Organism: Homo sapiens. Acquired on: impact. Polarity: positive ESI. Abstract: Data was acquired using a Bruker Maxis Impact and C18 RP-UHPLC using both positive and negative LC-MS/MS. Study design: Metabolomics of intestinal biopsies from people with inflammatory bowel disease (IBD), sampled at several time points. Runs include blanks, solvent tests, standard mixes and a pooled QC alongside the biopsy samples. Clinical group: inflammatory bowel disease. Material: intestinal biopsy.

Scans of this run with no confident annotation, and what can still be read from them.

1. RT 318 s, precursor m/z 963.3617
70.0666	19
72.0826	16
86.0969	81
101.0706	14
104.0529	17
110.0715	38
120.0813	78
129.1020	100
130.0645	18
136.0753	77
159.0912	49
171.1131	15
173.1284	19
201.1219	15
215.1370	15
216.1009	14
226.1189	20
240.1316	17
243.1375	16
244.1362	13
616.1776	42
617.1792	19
By mass alone: 110.0715 C5H8N3+, 101.0706 C4H9N2O+, 86.0969 C5H12N+.

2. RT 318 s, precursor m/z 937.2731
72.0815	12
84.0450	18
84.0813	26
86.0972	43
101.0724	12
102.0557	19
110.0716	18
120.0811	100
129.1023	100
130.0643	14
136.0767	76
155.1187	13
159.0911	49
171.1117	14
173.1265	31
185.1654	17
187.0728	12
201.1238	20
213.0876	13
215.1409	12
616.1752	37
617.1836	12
By mass alone: 155.1187 C8H15N2O+, 110.0716 C5H8N3+, 102.0557 C4H8NO2+, 86.0972 C5H12N+, 84.0813 C5H10N+, 84.0450 C4H6NO+, 72.0815 C4H10N+.

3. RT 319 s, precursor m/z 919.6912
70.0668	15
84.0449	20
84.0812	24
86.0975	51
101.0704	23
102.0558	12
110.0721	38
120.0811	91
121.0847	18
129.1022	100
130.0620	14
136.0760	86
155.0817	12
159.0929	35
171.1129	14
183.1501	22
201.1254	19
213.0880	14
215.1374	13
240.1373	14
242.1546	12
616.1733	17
By mass alone: 102.0558 C4H8NO2+, 86.0975 C5H12N+, 84.0812 C5H10N+, 84.0449 C4H6NO+.

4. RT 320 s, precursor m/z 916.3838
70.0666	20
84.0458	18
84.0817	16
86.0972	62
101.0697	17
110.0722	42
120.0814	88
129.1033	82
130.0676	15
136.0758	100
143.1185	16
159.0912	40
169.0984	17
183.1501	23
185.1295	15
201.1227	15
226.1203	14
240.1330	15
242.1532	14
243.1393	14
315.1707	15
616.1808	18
By mass alone: 143.1185 C7H15N2O+, 86.0972 C5H12N+, 84.0817 C5H10N+.

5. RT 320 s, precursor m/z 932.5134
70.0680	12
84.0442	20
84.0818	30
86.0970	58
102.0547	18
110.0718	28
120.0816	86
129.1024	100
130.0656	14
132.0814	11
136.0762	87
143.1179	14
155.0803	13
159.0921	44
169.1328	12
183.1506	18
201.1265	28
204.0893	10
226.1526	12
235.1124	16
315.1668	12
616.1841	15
By mass alone: 132.0814 C9H10N+, 130.0656 C9H8N+, 110.0718 C5H8N3+, 102.0547 C4H8NO2+, 86.0970 C5H12N+, 84.0818 C5H10N+, 84.0442 C4H6NO+.

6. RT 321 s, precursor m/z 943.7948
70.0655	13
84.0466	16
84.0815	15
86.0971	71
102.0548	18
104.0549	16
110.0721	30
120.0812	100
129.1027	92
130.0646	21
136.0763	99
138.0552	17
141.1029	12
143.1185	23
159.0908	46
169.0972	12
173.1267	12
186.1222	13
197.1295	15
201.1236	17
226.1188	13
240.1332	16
By mass alone: 143.1185 C7H15N2O+, 141.1029 C7H13N2O+, 102.0548 C4H8NO2+, 86.0971 C5H12N+, 84.0815 C5H10N+, 70.0655 C4H8N+.

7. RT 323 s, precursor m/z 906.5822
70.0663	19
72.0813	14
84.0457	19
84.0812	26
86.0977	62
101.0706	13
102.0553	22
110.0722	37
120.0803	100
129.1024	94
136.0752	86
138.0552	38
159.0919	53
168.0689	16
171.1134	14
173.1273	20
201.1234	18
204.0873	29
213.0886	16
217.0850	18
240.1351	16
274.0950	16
By mass alone: 171.1134 C8H15N2O2+, 102.0553 C4H8NO2+, 101.0706 C4H9N2O+, 84.0812 C5H10N+, 72.0813 C4H10N+.

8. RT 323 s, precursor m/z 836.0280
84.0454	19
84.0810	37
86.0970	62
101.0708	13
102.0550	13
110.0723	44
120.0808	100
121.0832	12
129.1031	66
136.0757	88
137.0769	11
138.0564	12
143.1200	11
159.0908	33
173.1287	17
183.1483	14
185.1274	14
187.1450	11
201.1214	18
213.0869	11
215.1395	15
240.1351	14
By mass alone: 102.0550 C4H8NO2+, 101.0708 C4H9N2O+, 86.0970 C5H12N+, 84.0810 C5H10N+, 84.0454 C4H6NO+.

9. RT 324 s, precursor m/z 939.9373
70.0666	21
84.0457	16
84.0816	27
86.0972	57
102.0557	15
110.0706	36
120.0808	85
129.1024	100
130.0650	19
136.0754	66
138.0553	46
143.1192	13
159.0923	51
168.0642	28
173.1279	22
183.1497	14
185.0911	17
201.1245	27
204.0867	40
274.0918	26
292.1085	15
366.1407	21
By mass alone: 143.1192 C7H15N2O+, 130.0650 C9H8N+, 102.0557 C4H8NO2+, 86.0972 C5H12N+, 84.0816 C5H10N+.

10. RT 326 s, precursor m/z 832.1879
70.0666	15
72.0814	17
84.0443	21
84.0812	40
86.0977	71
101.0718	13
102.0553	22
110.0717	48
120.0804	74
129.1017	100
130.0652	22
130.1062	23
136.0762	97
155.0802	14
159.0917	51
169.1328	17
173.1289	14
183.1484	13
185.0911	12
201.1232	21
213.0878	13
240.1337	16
By mass alone: 130.0652 C9H8N+, 110.0717 C5H8N3+, 102.0553 C4H8NO2+, 101.0718 C4H9N2O+, 84.0812 C5H10N+, 84.0443 C4H6NO+, 72.0814 C4H10N+.

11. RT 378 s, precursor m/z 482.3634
86.0966	10	C5H12N+
104.1079	57	C5H14NO+
125.0007	38	C2H6O4P+
166.0634	10	C5H13NO3P+
181.0272	24	C5H10O5P+
184.0738	100	C5H15NO4P+
240.1011	26	C8H19NO5P+
241.1029	5
339.2934	10
421.2124	9
480.3484	85
482.3632	11	precursor
Probably LPC O-16:0, C24H52NO6P, as [M+H]+.

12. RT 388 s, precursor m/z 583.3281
98.9843	13	H4O4P+
109.1003	6
155.0107	100	C3H8O5P+
267.2675	12
317.0632	5	C9H18O10P+
341.3064	34	C21H41O3+
342.3159	7
421.2698	6
558.0244	14
Probably LPI 18:0, C27H53O12P, as [M+H-H2O]+.

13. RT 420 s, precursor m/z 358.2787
67.0554	4	C5H7+
83.0872	9
86.9882	6
87.0267	8	C4H7S+
95.0856	9	C7H11+
97.1012	5	C7H13+
109.1014	8	C8H13+
116.0531	10	C5H10NS+
254.2852	100	C17H36N+
255.2882	8
269.2279	8
278.2820	4
295.2445	9
312.2734	67	C19H38NS+ (loss of CH2O2)
313.2744	7
341.2482	11
358.2797	71	precursor
Best ion formula, uncertain: C20H40NO2S+.
Possible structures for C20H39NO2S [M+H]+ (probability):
CCCCCCCCCCCCCCCCC1NC(C(=O)O)CS1 (in silico) (15%)
something else (85%)

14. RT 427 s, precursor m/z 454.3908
85.0290	55	C4H5O2+
95.0869	3
109.1025	4	C8H13+
113.0006	19
121.1010	3	C9H13+
123.1199	2
135.1199	2
144.1010	11
149.1334	3	C11H17+
169.0263	14
187.0383	3
191.0114	2
283.1950	2
285.2820	4
293.2870	3
339.2900	8	C21H39O3+
340.2953	4
341.3072	44	C21H41O3+
342.3079	10
395.3186	10	C24H43O4+ (loss of C3H9N)
454.3904	100	precursor
Best ion formula, uncertain: C27H52NO4+.

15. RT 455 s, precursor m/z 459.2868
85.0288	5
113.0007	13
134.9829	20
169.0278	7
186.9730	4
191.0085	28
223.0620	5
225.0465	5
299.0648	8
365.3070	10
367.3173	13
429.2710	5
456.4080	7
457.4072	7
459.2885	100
Ion C22H45NaO6P+, likely [M+Na]+ of C22H45O6P; structure open.

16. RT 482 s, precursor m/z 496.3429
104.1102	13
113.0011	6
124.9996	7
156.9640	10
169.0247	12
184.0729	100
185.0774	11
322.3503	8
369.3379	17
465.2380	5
By mass alone: 169.0247 C6H5N2O4+. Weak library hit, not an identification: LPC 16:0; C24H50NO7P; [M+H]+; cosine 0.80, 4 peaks.

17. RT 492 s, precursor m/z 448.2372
167.9947	100	C7H6NS2+
168.9952	12
169.0261	11
169.9917	8
323.2250	4
339.2897	7
341.2365	12	C22H31NO2+•
359.2520	9
Ion C25H38NO2S2+, likely [M+H]+ of C25H37NO2S2; structure open.
Possible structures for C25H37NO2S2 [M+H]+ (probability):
CCCCCCC(O)CC=CCCCCCCCC(=O)Sc1nc2ccccc2s1 (in silico) (19%)
something else (81%)

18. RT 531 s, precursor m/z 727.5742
146.9808	44
184.0738	47
252.2693	8	C17H34N+
264.2703	33	C18H34N+
265.2734	7
278.2868	13
282.2765	6
520.5167	8
522.5253	16	C34H68NO2+
523.5355	6
532.5123	14	C35H66NO2+
544.5084	84	C34H67NNaO2+
545.5110	35
546.5153	7
550.5208	10
666.4902	6
668.5018	100	C36H72NNaO6P+ (loss of C3H9N)
669.5090	41
670.5144	9
724.5605	20
725.5672	8
727.5745	62
Ion C39H81N2NaO6P+, likely [M+Na]+ of C39H81N2O6P; structure open.

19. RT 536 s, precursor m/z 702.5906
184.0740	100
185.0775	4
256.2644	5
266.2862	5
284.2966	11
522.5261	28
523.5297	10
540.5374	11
Neutral losses: C6H10O5 to 540.5374, C6H12O6 to 522.5261.

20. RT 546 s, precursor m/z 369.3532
81.0708	13	C6H9+
93.0704	16	C7H9+
95.0863	28	C7H11+
105.0705	21	C8H9+
107.0857	16	C8H11+
109.1014	41	C8H13+
119.0861	26	C9H11+
121.1015	19	C9H13+
123.1178	13	C9H15+
133.1012	33	C10H13+
135.1167	42	C10H15+
145.1013	13	C11H13+
147.1165	100	C11H15+
148.1204	11
149.1323	24	C11H17+
159.1177	13	C12H15+
161.1331	69	C12H17+
163.1486	10	C12H19+
175.1481	27	C13H19+
201.1639	14	C15H21+
215.1797	22	C16H23+
369.3532	43	precursor
Tentatively Cholesterol, CC(C)CCCC(C)C1CCC2C3CC=C4CC(O)CCC4(C)C3CCC12C (C27H46O, [M+H-H2O]+).
Possible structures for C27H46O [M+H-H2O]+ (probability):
Cholesterol, CC(C)CCCC(C)C1CCC2C3CC=C4CC(O)CCC4(C)C3CCC12C (59%)
something else (41%)

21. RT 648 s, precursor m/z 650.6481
95.0857	5	C7H11+
254.2883	5
264.2695	16	C18H34N+
265.2740	6
266.2867	48
267.2874	11
284.2957	77	C18H38NO+
285.3004	21
302.3080	19	C18H40NO2+
366.3760	6	C24H48NO+
614.6272	14	C42H80NO+ (loss of 2 H2O)
615.6296	6
632.6350	100	C42H82NO2+ (loss of H2O)
633.6397	52
634.6447	12
648.3597	6
650.6504	11	precursor
Tentatively the lipid Cer 42:1;O2 (C42H83NO3, [M+H]+).
